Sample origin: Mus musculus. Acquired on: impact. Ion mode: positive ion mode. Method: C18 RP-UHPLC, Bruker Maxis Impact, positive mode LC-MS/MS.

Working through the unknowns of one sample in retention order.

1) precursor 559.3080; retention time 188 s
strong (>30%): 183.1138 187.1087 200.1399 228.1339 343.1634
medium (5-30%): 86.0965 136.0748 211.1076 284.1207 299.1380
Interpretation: Ion C24H43N6O9+, likely [M+H]+ of C24H42N6O9; structure open.
Peak assignments: 86.0965 C5H12N+; 136.0748 C8H10NO+; 211.1076 C10H15N2O3+; 228.1339 C10H18N3O3+; 299.1380 C17H19N2O3+
Chance of each structure for C24H42N6O9 [M+H]+: CC(C)CC(NC(=O)C(N)CC(N)=O)C(=O)NC(CC(=O)O)C(=O)NC(C(=O)NC(C(=O)O)C(C)C)C(C)C (in silico) 0.15; none of these 0.85

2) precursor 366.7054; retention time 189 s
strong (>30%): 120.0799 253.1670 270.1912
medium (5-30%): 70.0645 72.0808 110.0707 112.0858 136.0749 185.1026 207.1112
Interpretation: By mass alone: 110.0707 C5H8N3+, 72.0808 C4H10N+, 70.0645 C4H8N+. Possible markers: 110.0707 (histidine immonium).

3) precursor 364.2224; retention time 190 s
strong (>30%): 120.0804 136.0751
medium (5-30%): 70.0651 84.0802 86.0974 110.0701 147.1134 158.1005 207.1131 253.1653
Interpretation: Ion C17H31N3NaO4+, likely [M+Na]+ of C17H31N3O4; structure open. Another ion of the same compound would help confirm this.
Peak assignments: 70.0651 C4H8N+; 84.0802 C5H10N+; 136.0751 C8H10NO+; 253.1653 C14H23NO3+•

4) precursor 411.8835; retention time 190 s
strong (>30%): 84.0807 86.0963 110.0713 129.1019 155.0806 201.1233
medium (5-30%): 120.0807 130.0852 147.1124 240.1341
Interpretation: By mass alone: 147.1124 C6H15N2O2+, 86.0963 C5H12N+, 84.0807 C5H10N+. Possible markers: 86.0963 (leucine or isoleucine immonium), 84.0807 (lysine or pipecolate immonium).

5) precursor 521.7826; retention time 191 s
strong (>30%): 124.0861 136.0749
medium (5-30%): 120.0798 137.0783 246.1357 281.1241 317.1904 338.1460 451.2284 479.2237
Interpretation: By mass alone: 124.0861 C6H10N3+.

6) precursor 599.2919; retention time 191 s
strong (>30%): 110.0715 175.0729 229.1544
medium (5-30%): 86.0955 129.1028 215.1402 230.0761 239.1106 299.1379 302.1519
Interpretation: By mass alone: 86.0955 C5H12N+. Possible markers: 86.0955 (leucine or isoleucine immonium).

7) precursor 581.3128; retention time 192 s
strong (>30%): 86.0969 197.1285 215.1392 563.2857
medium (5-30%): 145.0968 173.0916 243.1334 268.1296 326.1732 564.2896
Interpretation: By mass alone: 173.0916 C7H13N2O3+, 145.0968 C6H13N2O2+.

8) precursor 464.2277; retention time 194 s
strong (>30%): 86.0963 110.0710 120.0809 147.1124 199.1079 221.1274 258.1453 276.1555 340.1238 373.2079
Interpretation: By mass alone: 147.1124 C6H15N2O2+, 110.0710 C5H8N3+, 86.0963 C5H12N+. Possible markers: 110.0710 (histidine immonium), 86.0963 (leucine or isoleucine immonium).

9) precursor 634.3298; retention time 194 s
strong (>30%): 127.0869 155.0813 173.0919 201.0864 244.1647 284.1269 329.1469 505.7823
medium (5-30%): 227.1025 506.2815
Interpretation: By mass alone: 173.0919 C7H13N2O3+, 155.0813 C7H11N2O2+.

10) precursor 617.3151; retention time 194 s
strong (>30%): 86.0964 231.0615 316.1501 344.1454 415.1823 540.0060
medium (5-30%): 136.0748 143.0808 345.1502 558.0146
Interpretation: By mass alone: 143.0808 C6H11N2O2+, 86.0964 C5H12N+. Possible markers: 86.0964 (leucine or isoleucine immonium).

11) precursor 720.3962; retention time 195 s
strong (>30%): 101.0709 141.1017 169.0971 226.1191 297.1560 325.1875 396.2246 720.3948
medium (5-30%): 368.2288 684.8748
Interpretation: By mass alone: 169.0971 C8H13N2O2+, 141.1017 C7H13N2O+, 101.0709 C4H9N2O+.

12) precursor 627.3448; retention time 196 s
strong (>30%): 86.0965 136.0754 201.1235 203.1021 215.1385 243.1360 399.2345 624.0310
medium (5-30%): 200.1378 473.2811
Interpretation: By mass alone: 136.0754 C8H10NO+, 86.0965 C5H12N+. Possible markers: 136.0754 (tyrosine immonium), 86.0965 (leucine or isoleucine immonium).

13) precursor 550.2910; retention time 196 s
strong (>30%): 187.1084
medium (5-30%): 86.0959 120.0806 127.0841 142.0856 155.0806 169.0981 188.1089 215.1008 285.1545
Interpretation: By mass alone: 142.0856 C7H12NO2+, 86.0959 C5H12N+.

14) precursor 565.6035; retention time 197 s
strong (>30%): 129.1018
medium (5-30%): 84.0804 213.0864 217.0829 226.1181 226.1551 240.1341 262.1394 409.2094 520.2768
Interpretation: By mass alone: 84.0804 C5H10N+. Possible markers: 84.0804 (lysine or pipecolate immonium).

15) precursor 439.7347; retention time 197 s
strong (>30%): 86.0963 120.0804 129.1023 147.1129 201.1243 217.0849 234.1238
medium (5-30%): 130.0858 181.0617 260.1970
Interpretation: By mass alone: 147.1129 C6H15N2O2+, 130.0858 C6H12NO2+, 86.0963 C5H12N+. Possible markers: 86.0963 (leucine or isoleucine immonium).

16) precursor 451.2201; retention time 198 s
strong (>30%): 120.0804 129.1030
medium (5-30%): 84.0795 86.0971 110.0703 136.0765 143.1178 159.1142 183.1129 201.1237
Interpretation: Ion C21H31N4O7+, likely [M+H]+ of C21H30N4O7; structure open. Class: Polypeptides. This scan alone may not settle the call.
Peak assignments: 86.0971 C5H12N+; 110.0703 C5H8N3+; 143.1178 C7H15N2O+; 183.1129 C9H15N2O2+; 201.1237 C9H17N2O3+

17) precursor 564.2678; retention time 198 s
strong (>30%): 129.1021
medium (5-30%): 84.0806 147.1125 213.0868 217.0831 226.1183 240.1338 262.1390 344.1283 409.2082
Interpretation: By mass alone: 147.1125 C6H15N2O2+, 84.0806 C5H10N+. Possible markers: 84.0806 (lysine or pipecolate immonium).

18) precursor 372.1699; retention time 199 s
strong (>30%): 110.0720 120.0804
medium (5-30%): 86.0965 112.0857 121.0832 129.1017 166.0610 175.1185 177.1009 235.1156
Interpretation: By mass alone: 86.0965 C5H12N+. Possible markers: 86.0965 (leucine or isoleucine immonium).

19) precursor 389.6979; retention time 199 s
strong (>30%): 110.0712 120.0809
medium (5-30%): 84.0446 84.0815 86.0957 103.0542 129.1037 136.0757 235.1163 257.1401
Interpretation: By mass alone: 136.0757 C8H10NO+, 103.0542 C8H7+, 86.0957 C5H12N+, 84.0446 C4H6NO+. Possible markers: 86.0957 (leucine or isoleucine immonium).

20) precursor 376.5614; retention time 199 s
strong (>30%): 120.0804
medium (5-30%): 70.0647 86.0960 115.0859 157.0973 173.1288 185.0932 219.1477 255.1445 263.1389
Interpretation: By mass alone: 115.0859 C5H11N2O+, 86.0960 C5H12N+, 70.0647 C4H8N+. Possible markers: 70.0647 (proline immonium).

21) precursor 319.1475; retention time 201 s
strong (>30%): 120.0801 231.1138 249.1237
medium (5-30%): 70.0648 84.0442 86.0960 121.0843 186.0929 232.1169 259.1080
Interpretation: By mass alone: 86.0960 C5H12N+, 84.0442 C4H6NO+, 70.0648 C4H8N+. Possible markers: 86.0960 (leucine or isoleucine immonium), 84.0442 (glutamate or glutamine fragment).

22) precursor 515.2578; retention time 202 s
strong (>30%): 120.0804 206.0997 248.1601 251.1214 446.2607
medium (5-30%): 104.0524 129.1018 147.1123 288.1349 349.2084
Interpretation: By mass alone: 147.1123 C6H15N2O2+.

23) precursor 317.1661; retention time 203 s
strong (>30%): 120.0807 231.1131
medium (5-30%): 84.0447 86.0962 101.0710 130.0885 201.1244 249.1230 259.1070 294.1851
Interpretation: By mass alone: 101.0710 C4H9N2O+, 86.0962 C5H12N+, 84.0447 C4H6NO+. Possible markers: 86.0962 (leucine or isoleucine immonium), 84.0447 (glutamate or glutamine fragment).

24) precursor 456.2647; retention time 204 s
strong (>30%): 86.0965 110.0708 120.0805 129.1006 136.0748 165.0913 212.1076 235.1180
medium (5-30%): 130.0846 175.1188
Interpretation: By mass alone: 110.0708 C5H8N3+, 86.0965 C5H12N+. Possible markers: 110.0708 (histidine immonium), 86.0965 (leucine or isoleucine immonium).

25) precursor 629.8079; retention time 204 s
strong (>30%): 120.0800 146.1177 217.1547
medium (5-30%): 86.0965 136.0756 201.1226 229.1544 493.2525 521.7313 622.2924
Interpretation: By mass alone: 146.1177 C7H16NO2+, 136.0756 C8H10NO+, 86.0965 C5H12N+. Possible markers: 136.0756 (tyrosine immonium), 86.0965 (leucine or isoleucine immonium).

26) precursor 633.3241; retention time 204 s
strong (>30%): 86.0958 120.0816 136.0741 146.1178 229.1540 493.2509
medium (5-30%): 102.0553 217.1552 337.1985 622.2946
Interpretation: Ion C30H45N6O9+, likely [M+H]+ of C30H44N6O9; structure open. This scan alone may not settle the call.
Peak assignments: 86.0958 C5H12N+; 102.0553 C4H8NO2+; 136.0741 C6H8N4+•; 146.1178 C7H16NO2+; 229.1540 C11H21N2O3+

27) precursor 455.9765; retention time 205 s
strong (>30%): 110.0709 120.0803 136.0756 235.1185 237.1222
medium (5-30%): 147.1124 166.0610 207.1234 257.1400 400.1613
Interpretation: By mass alone: 147.1124 C6H15N2O2+, 136.0756 C8H10NO+, 110.0709 C5H8N3+. Possible markers: 136.0756 (tyrosine immonium), 110.0709 (histidine immonium).

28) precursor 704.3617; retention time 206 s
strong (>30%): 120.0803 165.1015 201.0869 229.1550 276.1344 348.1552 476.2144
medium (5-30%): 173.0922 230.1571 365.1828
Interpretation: Ion C33H50N7O10+, likely [M+H]+ of C33H49N7O10; structure open. Class: Polypeptides.
Peak assignments: 165.1015 C9H13N2O+; 173.0922 C7H13N2O3+

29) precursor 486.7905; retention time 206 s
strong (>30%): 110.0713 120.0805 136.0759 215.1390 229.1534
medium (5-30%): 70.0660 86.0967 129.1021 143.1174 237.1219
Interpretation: By mass alone: 143.1174 C7H15N2O+, 136.0759 C8H10NO+, 86.0967 C5H12N+. Possible markers: 136.0759 (tyrosine immonium), 86.0967 (leucine or isoleucine immonium).

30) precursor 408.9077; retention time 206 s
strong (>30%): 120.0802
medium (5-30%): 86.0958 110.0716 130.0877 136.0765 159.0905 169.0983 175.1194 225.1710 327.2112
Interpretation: By mass alone: 159.0905 C10H11N2+, 86.0958 C5H12N+. Possible markers: 159.0905 (tryptophan immonium), 86.0958 (leucine or isoleucine immonium).

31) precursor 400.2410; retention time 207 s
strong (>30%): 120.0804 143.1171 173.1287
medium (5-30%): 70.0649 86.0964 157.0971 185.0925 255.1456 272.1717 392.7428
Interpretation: By mass alone: 157.0971 C7H13N2O2+, 86.0964 C5H12N+, 70.0649 C4H8N+. Possible markers: 70.0649 (proline immonium).

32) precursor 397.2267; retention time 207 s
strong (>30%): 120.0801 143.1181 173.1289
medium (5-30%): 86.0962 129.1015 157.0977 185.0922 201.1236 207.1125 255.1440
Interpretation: By mass alone: 143.1181 C7H15N2O+, 86.0962 C5H12N+.

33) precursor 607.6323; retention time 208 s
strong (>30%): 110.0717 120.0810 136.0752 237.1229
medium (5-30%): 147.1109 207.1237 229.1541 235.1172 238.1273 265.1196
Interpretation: By mass alone: 136.0752 C8H10NO+. Possible markers: 136.0752 (tyrosine immonium).

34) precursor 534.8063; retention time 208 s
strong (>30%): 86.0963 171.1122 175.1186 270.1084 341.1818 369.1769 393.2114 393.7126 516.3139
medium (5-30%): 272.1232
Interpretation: By mass alone: 171.1122 C8H15N2O2+, 86.0963 C5H12N+. Possible markers: 86.0963 (leucine or isoleucine immonium).
